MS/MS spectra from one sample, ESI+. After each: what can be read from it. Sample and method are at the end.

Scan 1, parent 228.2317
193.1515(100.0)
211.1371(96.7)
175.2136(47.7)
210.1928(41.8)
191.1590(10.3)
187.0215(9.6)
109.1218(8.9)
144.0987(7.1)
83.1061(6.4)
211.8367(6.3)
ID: Ion formula probably C14H30NO+. A better scan would help confirm this. Some main peaks are unassigned, so the spectrum may be mixed. Retention time: 449 s.

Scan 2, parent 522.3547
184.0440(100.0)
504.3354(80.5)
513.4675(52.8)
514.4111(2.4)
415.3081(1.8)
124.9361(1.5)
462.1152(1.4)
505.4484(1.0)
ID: Ion formula probably C26H53NO7P+. A better scan would help confirm this. Some main peaks are unassigned, so the spectrum may be mixed. Retention time: 452 s.

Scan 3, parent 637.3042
581.2429(100.0) C29H43O8P2+ (C4H8 lost)
525.1807(38.4) C25H35O8P2+
393.0867(15.9) C15H23O8P2+
637.3060(13.4) C33H51O8P2+ precursor
337.0239(6.8) C11H15O8P2+
469.1178(4.4) C21H27O8P2+
239.0468(1.4)
147.1170(1.2)
ID: Ion formula probably C33H51O8P2+. Another ion of the same compound would help confirm this. Retention time: 469 s.

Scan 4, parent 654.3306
581.2428(100.0) C29H43O8P2+ (C4H11N lost)
598.2691(58.3) C29H46NO8P2+ (C4H8 lost)
637.3058(56.5) C33H51O8P2+ (NH3 lost)
654.3317(52.5) C33H54NO8P2+ precursor
369.1825(51.4) C19H30O5P+
525.1794(24.5) C25H35O8P2+
542.2064(15.0) C25H38NO8P2+
184.0736(14.2) C5H15NO4P+
393.0857(10.3) C15H23O8P2+
313.1199(8.1) C15H22O5P+
ID: Ion formula probably C33H54NO8P2+. A better scan would help confirm this. Retention time: 470 s.

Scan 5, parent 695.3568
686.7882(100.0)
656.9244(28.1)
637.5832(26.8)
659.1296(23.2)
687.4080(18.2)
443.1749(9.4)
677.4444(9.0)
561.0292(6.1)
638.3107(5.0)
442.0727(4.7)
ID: Ion formula probably C35H57N2O8P2+. Another ion of the same compound would help confirm this. Some main peaks are unassigned, so the spectrum may be mixed. Retention time: 470 s.

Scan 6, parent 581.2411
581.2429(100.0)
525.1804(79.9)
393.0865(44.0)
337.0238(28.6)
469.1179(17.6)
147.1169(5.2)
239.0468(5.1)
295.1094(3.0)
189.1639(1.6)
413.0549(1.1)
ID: Neutral losses: C4H8 to 525.1804. Fragments with one fitting formula: 147.1169 C11H15+. Candidate ion formulas, none certain: C29H43O8P2+ 0.31. Retention time: 480 s.

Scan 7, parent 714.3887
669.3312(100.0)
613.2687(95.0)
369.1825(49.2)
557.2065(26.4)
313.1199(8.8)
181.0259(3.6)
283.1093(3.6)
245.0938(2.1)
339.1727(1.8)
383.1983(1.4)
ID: Neutral losses: C2H7N to 669.3312. Candidate ion formulas, none certain: C36H62NO9P2+ 0.12. Retention time: 492 s.

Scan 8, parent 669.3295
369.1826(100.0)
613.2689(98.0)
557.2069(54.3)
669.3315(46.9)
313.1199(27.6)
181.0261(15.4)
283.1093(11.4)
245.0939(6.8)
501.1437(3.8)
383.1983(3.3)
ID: Neutral losses: C4H8 to 613.2689. Candidate ion formulas, none certain: C34H55O9P2+ 0.28. Retention time: 493 s.

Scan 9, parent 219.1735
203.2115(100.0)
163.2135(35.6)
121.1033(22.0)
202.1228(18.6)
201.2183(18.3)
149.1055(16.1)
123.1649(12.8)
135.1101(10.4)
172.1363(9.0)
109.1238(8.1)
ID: Ion formula probably C15H23O+. A better scan would help confirm this. Some main peaks are unassigned, so the spectrum may be mixed. Retention time: 499 s.

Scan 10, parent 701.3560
401.2094(100.0) C20H34O6P+
245.0941(47.7) C11H18O4P+
241.0632(28.1) C11H14O4P+
189.0316(21.9) C7H10O4P+
402.2129(21.0)
246.0973(5.3)
301.1570(4.2) C15H26O4P+
242.0667(3.2)
345.1470(2.8)
371.1992(2.6)
ID: Ion formula probably C35H59O10P2+. Retention time: 504 s.

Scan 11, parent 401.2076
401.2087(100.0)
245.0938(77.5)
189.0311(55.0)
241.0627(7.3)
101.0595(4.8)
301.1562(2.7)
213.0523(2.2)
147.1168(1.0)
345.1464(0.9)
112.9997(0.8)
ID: Candidate ion formulas, none certain: C20H34O6P+ 0.58; C25H30NaO3+ 0.10. Under C20H34O6P+: main product ions: 245.0938 C11H18O4P+, 241.0627 C11H14O4P+, 189.0311 C7H10O4P+, 101.0595 C5H9O2+. Retention time: 518 s.

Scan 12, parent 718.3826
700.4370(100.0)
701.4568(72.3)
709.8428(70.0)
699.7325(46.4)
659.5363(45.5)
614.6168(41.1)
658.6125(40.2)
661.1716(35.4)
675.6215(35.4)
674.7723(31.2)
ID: Ion formula probably C35H62NO10P2+. Another ion of the same compound would help confirm this. Some main peaks are unassigned, so the spectrum may be mixed. Retention time: 520 s.

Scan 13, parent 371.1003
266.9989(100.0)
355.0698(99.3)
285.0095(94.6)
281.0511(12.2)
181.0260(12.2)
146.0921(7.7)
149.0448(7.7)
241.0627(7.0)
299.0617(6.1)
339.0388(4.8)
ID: Fragments with one fitting formula: 149.0448 C5H9O5+, 146.0921 C5H12N3O2+. Retention time: 524 s.

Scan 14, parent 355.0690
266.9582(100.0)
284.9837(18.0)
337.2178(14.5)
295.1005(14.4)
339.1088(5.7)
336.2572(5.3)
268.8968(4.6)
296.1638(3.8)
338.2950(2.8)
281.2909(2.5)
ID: Likely siloxane background ion. A better scan would help confirm this. Retention time: 524 s.

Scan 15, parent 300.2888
283.2632(100.0) C18H35O2+ (NH3 lost)
282.2792(40.4) C18H36NO+ (H2O lost)
300.2893(25.0) C18H38NO2+ precursor
95.0852(21.8) C7H11+
109.1010(12.8) C8H13+
123.1168(7.1) C9H15+
97.1009(5.0) C7H13+
239.2370(4.9) C16H31O+ (C2H7NO lost)
137.1325(3.0)
111.1167(2.2)
ID: [M+H]+ of C18H37NO2; probably Palmitoylethanolamide, CCCCCCCCCCCCCCCC(=O)NCCO or a near isomer. Class: Organonitrogen compounds. Retention time: 530 s.
Candidates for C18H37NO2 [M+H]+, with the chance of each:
- Palmitoylethanolamide, CCCCCCCCCCCCCCCC(=O)NCCO 75%
- 2-aminoethyl hexadecanoate, CCCCCCCCCCCCCCCC(=O)OCCN 4%
- something else 21%

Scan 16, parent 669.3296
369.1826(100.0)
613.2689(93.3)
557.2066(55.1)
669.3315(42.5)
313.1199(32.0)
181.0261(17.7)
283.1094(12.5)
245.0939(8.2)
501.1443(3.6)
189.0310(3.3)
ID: Neutral losses: C4H8 to 613.2689. Candidate ion formulas, none certain: C34H55O9P2+ 0.25. Retention time: 532 s.

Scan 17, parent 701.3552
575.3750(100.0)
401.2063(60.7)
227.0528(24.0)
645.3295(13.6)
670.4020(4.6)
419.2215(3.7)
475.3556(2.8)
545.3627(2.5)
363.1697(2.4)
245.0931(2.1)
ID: Ion formula probably C35H59O10P2+. A better scan would help confirm this. Retention time: 532 s.

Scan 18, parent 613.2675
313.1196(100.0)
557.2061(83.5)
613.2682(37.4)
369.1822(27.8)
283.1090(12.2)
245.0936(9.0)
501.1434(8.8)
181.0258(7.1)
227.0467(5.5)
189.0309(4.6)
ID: Neutral losses: C4H8 to 557.2061. Candidate ion formulas, none certain: C30H47O9P2+ 0.41; C35H43NaO6P+ 0.09. Retention time: 534 s.

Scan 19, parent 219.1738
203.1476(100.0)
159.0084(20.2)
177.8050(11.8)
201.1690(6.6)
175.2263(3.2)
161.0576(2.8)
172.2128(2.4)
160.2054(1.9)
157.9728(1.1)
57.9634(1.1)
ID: Ion formula probably C15H23O+. A better scan would help confirm this. Some main peaks are unassigned, so the spectrum may be mixed. Retention time: 554 s.

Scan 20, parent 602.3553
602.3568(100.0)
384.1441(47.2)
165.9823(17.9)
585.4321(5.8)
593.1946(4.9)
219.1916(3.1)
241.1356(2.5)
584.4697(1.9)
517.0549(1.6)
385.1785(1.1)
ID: Likely Cn1c(=O)n(Cc2cc(C(C)(C)C)c(O)c(C(C)(C)C)c2)c(=O)n(Cc2cc(C(C)(C)C)c(O)c(C(C)(C)C)c2)c1=O (C34H49N3O5, [M+Na]+). Class: Benzene and substituted derivatives. A better scan would help confirm this. Retention time: 557 s.
Candidates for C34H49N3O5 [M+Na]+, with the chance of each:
- Cn1c(=O)n(Cc2cc(C(C)(C)C)c(O)c(C(C)(C)C)c2)c(=O)n(Cc2cc(C(C)(C)C)c(O)c(C(C)(C)C)c2)c1=O 73%
- something else 27%

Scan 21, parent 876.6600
133.0859(100.0) C6H13O3+
177.1121(31.7) C8H17O4+
117.0909(17.1) C6H13O2+
97.1010(8.1) C7H13+
131.0703(6.5) C6H11O3+
111.1167(5.0) C8H15+
221.1379(4.9) C10H21O5+
313.3104(4.4) C20H41O2+
175.0965(4.3) C8H15O4+
161.1170(2.6)
ID: Ion C44H94NO15+, likely [M+NH4]+ of C44H90O15; structure open. Class: Organooxygen compounds. Retention time: 563 s.
Candidates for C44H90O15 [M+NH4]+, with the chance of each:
- CCCCCCCCCCCCCCCCOCCOCCOCCOCCOCCOCCOCCOCCOCCOCCOCCOCCOCCOCCO 48%
- something else 52%

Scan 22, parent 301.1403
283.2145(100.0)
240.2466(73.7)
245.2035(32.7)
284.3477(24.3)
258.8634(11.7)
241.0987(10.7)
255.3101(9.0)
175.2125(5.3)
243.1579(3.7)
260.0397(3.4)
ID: Composition C16H22NaO4+; not identified further. Another ion of the same compound would help confirm this. Retention time: 566 s.

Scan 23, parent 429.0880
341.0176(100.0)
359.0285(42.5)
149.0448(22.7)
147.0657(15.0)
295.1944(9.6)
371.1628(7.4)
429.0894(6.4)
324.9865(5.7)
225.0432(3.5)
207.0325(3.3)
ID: Likely siloxane background ion. Retention time: 567 s.

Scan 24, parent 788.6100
133.0859(100.0) C6H13O3+
177.1121(34.2) C8H17O4+
117.0909(13.5) C6H13O2+
97.1009(7.7) C7H13+
221.1384(6.0) C10H21O5+
111.1167(5.9) C8H15+
131.0703(5.7) C6H11O3+
313.3103(5.6) C20H41O2+
175.0966(3.5)
269.2839(3.0)
ID: Tentatively CCCCCCCCCCCCCCCCOCCOCCOCCOCCOCCOCCOCCOCCOCCOCCOCCOCCO or a related isomer (C40H82O13, [M+NH4]+). Class: Organooxygen compounds. Retention time: 577 s.
Candidates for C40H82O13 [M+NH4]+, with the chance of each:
- CCCCCCCCCCCCCCCCOCCOCCOCCOCCOCCOCCOCCOCCOCCOCCOCCOCCO 58%
- CCCCCCCCC(CCCCCC)COCCOCCOCCOCCOCCOCCOCCOCCOCCOCCOCCOCCO 4%
- something else 38%

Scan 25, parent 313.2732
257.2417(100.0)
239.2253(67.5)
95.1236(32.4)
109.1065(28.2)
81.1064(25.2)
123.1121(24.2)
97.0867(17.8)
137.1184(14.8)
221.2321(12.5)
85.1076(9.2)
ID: Composition C19H37O3+; not identified further. A better scan would help confirm this. Some main peaks are unassigned, so the spectrum may be mixed. Retention time: 579 s.

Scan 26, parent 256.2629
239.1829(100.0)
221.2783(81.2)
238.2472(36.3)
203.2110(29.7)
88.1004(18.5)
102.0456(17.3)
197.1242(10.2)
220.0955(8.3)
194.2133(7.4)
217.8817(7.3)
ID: Ion formula probably C16H34NO+. A better scan would help confirm this. Retention time: 585 s.

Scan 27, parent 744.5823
133.0860(100.0) C6H13O3+
177.1122(31.1) C8H17O4+
117.0910(13.8) C6H13O2+
97.1010(8.2) C7H13+
111.1168(5.5) C8H15+
131.0704(5.2) C6H11O3+
221.1385(3.5)
184.0735(3.5)
134.0893(3.4)
175.0966(3.2)
ID: Tentatively CCCCCCCCCCCCCCCCOCCOCCOCCOCCOCCOCCOCCOCCOCCOCCOCCO or a related isomer (C38H78O12, [M+NH4]+). Class: Organooxygen compounds. Retention time: 585 s.
Candidates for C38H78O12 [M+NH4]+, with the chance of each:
- CCCCCCCCCCCCCCCCOCCOCCOCCOCCOCCOCCOCCOCCOCCOCCOCCO 62%
- something else 38%

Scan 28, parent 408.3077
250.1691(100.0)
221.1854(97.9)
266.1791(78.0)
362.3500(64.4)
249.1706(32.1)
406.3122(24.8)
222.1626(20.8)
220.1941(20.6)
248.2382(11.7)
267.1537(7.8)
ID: Ion formula probably C22H43NNaO4+. Another ion of the same compound would help confirm this. Some main peaks are unassigned, so the spectrum may be mixed. Retention time: 587 s.

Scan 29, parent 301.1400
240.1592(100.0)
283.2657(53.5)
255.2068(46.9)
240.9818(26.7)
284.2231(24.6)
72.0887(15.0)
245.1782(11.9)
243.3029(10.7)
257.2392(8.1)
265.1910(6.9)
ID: Ion formula probably C16H22NaO4+. A better scan would help confirm this. Retention time: 592 s.

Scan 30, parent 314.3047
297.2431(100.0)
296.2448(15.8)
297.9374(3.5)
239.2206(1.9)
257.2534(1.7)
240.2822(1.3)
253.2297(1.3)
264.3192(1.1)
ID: Ion formula probably C19H40NO2+. Some main peaks are unassigned, so the spectrum may be mixed. Retention time: 593 s.

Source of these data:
MS platform: LTQ Velos ETD
Preparation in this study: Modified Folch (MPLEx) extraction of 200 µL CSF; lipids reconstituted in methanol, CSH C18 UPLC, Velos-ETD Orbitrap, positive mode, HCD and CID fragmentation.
Run type: pooled QC
Method: lipidomics LC-MS/MS positive mode
Dataset: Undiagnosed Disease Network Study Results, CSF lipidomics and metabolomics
Keywords: metabolomics, lipidomics, rare disease, undiagnosed diseases, cerebrospinal fluid
Accession: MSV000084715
